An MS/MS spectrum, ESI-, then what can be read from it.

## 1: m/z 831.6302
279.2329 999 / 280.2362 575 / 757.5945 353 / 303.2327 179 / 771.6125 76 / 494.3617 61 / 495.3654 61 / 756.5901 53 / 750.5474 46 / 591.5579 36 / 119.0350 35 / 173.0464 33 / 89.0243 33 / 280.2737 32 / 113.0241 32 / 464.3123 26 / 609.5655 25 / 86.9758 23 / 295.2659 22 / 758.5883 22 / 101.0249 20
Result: Tentatively the lipid PC O-36:2 (C44H86NO7P, [M+CH3COO]-). What was isolated is the M+1 isotope of that ion. Estimated probability 0.87. Observed at 15.2 min. CE 30.

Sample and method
Source: Caenorhabditis elegans
Acquired on: Thermo Orbitrap ID-X Tribrid
Study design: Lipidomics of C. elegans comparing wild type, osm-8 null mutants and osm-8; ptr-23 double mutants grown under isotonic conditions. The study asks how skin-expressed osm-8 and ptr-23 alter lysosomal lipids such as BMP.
Method: negative mode lipidomics, C18
Genotype: wild type
Medium: NGM plates with OP50, 51 mM NaCl
Time: day 1 adult
Material: whole worms (day 1 adults)
Project: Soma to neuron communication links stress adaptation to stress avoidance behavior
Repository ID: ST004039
